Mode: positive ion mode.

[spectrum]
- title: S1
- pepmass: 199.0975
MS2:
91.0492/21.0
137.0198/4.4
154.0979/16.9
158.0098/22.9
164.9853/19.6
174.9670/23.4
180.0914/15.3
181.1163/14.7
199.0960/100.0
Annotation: Tentative composition C10H15O4+. A better scan would help confirm this. RT 2.5 min.

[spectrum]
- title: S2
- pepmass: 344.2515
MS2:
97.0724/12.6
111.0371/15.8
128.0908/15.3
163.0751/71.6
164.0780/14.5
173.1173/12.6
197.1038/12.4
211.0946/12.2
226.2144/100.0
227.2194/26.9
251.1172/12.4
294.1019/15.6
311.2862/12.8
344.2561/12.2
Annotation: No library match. Tentative formulas, best first: C17H34N3O4+ (39% of fragment height). RT 4.5 min.

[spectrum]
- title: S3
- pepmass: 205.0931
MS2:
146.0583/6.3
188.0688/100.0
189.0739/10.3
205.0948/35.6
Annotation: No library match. Tentative formulas, best first: C9H12F3N2+ (56% of fragment height); C9H14N2NaO2+ (72% of fragment height). The first would be C9H11F3N2 as [M+H]+. RT 1.4 min.

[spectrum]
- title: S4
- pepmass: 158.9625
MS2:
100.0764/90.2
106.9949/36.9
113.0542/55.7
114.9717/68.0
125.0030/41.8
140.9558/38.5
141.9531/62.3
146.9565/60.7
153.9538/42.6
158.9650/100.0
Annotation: Reads as inorganic or metal-containing ion. A better scan would help confirm this. RT 0.8 min.

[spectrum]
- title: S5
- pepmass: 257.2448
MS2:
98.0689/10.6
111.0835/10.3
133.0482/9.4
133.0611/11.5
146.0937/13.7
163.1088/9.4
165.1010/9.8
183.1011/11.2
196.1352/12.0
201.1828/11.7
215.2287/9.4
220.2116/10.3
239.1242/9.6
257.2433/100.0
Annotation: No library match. Formula: undetermined. Neutral losses: C4H8 to 201.1828. RT 2.4 min.

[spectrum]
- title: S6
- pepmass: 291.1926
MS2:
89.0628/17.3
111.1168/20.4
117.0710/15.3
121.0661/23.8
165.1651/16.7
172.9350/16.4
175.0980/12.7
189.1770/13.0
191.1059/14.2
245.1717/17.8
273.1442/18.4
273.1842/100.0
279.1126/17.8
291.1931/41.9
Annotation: Composition C18H27O3+; not identified further. A better scan would help confirm this. RT 4.8 min.

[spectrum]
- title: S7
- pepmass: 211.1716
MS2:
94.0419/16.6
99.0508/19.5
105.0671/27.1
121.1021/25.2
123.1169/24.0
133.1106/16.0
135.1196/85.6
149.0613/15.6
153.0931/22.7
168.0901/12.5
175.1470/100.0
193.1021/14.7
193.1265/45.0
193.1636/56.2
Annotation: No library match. Formula: undetermined. Fragments with one fitting formula: 121.1021 C9H13+. RT 3.9 min.

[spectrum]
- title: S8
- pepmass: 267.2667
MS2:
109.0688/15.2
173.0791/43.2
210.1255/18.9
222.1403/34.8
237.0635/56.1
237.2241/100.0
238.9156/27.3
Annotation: Composition C18H35O+; not identified further. A better scan would help confirm this. RT 8.3 min.

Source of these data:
Organism or sample type: Homo sapiens
Acquired on: maXis
Study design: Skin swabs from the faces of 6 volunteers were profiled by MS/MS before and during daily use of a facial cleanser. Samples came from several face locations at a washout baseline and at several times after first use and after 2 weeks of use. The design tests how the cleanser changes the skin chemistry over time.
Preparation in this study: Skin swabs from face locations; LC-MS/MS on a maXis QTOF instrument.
Sample: material: facial skin swab; time: day 1, 4 hours after first use; treatment: Colgate facial cleanser
Title: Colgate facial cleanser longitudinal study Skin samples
